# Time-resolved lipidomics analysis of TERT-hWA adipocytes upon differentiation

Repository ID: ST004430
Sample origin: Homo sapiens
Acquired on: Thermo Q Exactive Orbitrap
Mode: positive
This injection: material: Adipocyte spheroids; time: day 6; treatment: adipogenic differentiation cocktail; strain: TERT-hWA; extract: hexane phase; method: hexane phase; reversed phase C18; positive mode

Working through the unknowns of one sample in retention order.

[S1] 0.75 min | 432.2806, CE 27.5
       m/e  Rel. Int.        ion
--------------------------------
    87.045          9  C4H7O2+
    89.060         98  C4H9O2+
   107.071          6 C4H11O3+
   115.057          5
   131.071          4 C6H11O3+
   133.086        100 C6H13O3+
   149.118         14 C7H17O3+
   159.083          5
   177.113         24 C8H17O4+
   415.254          4 C18H39O10+ (loss of NH3)
Annotation: Likely Nonaethylene glycol, OCCOCCOCCOCCOCCOCCOCCOCCOCCO (C18H38O10, [M+NH4]+). Class: Organooxygen compounds.
Possible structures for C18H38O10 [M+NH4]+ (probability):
- Nonaethylene glycol, OCCOCCOCCOCCOCCOCCOCCOCCOCCO: 0.86
- other: 0.14

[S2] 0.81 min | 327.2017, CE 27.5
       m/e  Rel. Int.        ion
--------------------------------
    65.995          6
    65.997          5
    69.071          6    C5H9+
    87.045          7  C4H7O2+
    87.081          6  C5H11O+
    89.024          5  C3H5O3+
    89.060        100  C4H9O2+
    98.985         39
   107.071          9 C4H11O3+
   117.055         10  C5H9O3+
   131.071          5 C6H11O3+
   133.086         62 C6H13O3+
   149.118         15 C7H17O3+
   158.086          6
   159.042          8
   174.993          5
   177.112          9 C8H17O4+
Annotation: Likely heptaethylene glycol, OCCOCCOCCOCCOCCOCCOCCO (C14H30O8, [M+H]+). Class: Organooxygen compounds.
Possible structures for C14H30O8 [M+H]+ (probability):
- heptaethylene glycol, OCCOCCOCCOCCOCCOCCOCCO: 0.90
- other: 0.10

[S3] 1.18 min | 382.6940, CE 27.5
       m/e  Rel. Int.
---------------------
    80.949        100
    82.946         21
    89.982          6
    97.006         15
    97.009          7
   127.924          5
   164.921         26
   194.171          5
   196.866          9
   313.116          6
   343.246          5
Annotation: Likely inorganic or metal-containing ion.

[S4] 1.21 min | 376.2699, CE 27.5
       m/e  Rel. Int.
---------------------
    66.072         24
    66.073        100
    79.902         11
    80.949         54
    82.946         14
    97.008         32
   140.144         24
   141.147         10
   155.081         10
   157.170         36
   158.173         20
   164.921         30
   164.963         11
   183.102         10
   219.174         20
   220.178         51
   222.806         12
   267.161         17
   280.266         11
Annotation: Small ions: 157.170 C9H21N2+, 140.144 C9H18N+. The spectrum may be mixed.

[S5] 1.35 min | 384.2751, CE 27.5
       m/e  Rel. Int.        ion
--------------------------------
    59.050         12   C3H7O+
    66.011         69  C4H2O+•
    66.013         14
    74.095          6
    77.040          8
    80.949        100
    82.946         32
    97.006         19
    97.009         15
   102.092         38 C5H12NO+
   103.076         80 C5H11O2+
   117.091         13 C6H13O2+
   119.041          7
   123.117         11   C9H15+
   164.921         23
   184.170          7 C11H22NO+
   198.101          7
   216.764          8
   265.096          9
   277.926          7
   278.197          8 C13H28NO5+
Annotation: Ion formula probably C21H38NO5+. This ion alone may not settle the call. The spectrum may be mixed.

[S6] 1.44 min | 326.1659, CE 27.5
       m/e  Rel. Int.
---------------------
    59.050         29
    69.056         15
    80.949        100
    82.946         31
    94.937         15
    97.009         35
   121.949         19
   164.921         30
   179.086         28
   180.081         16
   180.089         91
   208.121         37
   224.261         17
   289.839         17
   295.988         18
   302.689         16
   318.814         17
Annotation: Composition C15H26NaO6+; not identified further. The selected precursor is its M+1 isotope peak. The spectrum may be mixed.

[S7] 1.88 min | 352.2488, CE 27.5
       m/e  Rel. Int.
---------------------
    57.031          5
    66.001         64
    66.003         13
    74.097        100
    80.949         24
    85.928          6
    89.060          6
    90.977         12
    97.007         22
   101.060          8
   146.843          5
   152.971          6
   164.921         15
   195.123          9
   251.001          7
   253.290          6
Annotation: Composition C20H34NO4+; not identified further. Much of the strong signal is not assigned to this ion.

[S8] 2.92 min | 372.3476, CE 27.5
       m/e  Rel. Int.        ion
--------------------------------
    90.977         16
    97.006          6
    97.009          5
    98.985          5
   174.993          7
   283.264        100 C18H35O2+ (loss of C4H11NO)
   327.079          6
   372.348         26 C22H46NO3+ precursor
Annotation: [M]+ of C22H46NO3; a weak lead is 2-hexadecanoyloxyethyl-(2-hydroxyethyl)-dimethylazanium, CCCCCCCCCCCCCCCC(=O)OCC[N+](C)(C)CCO or something close to it. The spectrum may be mixed.
Possible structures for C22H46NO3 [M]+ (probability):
- 2-hexadecanoyloxyethyl-(2-hydroxyethyl)-dimethylazanium, CCCCCCCCCCCCCCCC(=O)OCC[N+](C)(C)CCO: 0.69
- other: 0.31

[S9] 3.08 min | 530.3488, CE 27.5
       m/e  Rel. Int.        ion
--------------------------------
    76.891          6
    80.949         11
    97.006         10
    97.009          9
    99.880          6
   105.070          7    C8H9+
   108.135          6
   133.102        100  C10H13+
   149.096         21 C10H13O+
   152.878          5
   153.091         14 C9H13O2+
   171.102         29 C9H15O3+
   189.113         16 C9H17O4+
   208.109          5
   262.132          6
   278.043          6
   278.894          7
   526.837          7
Annotation: Ion C31H48NO6+, likely [M+NH4]+ of C31H44O6; structure open. Class: Benzene and substituted derivatives. This scan alone may not settle the call.

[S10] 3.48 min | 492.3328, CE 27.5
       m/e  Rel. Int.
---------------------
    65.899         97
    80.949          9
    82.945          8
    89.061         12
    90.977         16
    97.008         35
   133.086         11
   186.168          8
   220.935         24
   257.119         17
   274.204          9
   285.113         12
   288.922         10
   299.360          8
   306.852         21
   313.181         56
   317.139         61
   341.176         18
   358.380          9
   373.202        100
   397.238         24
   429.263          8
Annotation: Ion formula probably C28H46NO6+. Much of the strong signal is not assigned to this ion.

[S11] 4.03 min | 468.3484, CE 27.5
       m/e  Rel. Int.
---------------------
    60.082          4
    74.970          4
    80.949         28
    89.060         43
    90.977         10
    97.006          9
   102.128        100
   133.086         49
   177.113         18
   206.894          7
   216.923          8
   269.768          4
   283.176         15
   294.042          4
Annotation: Small ions: 133.086 C6H13O3+, 102.128 C6H16N+, 89.060 C4H9O2+. Commonly read as 133.086 (polyethylene glycol unit), 89.060 (polyethylene glycol unit), though other structures fit.

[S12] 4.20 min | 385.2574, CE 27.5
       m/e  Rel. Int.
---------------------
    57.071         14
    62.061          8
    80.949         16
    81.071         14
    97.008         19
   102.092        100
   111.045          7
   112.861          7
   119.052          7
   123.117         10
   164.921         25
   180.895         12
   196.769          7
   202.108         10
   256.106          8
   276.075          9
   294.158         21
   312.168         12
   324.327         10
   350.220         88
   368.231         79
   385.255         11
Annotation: Ion formula probably C24H34NO3+. The selected precursor is its M+1 isotope peak.

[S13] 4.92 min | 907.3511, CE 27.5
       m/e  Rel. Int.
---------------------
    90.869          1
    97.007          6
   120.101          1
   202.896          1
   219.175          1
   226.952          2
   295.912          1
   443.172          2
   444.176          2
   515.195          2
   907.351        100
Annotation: Ion formula probably C53H58NaO8P2+. This ion alone may not settle the call.

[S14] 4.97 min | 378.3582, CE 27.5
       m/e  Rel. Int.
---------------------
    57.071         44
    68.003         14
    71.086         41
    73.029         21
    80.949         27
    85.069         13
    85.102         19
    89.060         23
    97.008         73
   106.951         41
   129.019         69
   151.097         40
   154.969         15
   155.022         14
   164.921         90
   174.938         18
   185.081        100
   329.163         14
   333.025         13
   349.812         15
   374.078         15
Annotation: Ion formula probably C21H48NO4+.

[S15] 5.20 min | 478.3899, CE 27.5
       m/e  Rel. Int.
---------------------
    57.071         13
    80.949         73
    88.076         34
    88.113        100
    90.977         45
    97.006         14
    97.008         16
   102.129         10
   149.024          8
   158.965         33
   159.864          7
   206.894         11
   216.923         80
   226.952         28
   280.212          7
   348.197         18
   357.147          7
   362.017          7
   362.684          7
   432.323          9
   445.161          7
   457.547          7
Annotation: Ion formula probably C29H52NO4+. This scan alone may not settle the call. Much of the strong signal is not assigned to this ion. The spectrum may be mixed.

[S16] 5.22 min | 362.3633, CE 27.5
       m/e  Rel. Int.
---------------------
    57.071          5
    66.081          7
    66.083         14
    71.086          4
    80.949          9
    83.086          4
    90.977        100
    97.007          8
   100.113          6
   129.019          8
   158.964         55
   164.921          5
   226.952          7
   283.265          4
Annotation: Small ions: 129.019 C5H5O4+, 100.113 C6H14N+.

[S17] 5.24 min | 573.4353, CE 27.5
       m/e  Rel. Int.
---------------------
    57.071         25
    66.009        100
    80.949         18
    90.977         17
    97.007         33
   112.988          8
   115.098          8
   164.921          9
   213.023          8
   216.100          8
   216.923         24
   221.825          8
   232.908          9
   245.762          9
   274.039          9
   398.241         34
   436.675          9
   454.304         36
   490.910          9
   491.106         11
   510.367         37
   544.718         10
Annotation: Composition C35H58NO5+; not identified further. The selected precursor is its M+1 isotope peak.

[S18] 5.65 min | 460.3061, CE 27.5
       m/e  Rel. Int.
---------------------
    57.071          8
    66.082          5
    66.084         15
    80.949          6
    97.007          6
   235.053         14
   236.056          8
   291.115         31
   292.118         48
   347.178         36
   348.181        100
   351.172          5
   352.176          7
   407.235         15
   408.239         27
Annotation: Ion formula probably C28H44O3P+. The selected precursor is its M+1 isotope peak.

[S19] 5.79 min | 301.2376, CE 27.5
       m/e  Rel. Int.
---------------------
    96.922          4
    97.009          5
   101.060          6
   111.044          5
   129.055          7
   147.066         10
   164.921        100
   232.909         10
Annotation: Small ions: 147.066 C6H11O4+, 129.055 C6H9O3+, 101.060 C5H9O2+. The spectrum may be mixed.

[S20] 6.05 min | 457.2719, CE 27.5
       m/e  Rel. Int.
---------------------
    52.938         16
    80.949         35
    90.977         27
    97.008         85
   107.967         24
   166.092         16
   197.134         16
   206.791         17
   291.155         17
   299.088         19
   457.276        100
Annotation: Composition C26H42KO4+; not identified further. This ion alone may not settle the call. Much of the strong signal is not assigned to this ion.

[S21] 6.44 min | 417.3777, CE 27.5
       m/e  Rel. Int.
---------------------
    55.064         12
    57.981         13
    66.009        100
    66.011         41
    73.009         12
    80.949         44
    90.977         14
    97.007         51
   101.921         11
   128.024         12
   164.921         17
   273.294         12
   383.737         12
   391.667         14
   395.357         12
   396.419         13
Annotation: Ion formula probably C24H50NO4+. The selected precursor is its M+1 isotope peak.

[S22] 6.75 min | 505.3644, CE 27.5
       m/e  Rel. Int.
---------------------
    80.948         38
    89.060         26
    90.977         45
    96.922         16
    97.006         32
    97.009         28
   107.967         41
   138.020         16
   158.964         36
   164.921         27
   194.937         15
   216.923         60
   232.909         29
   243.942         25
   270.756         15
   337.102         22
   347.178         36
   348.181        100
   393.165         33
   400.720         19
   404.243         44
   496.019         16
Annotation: Small ions: 89.060 C4H9O2+. Commonly read as 89.060 (polyethylene glycol unit), though other structures fit.
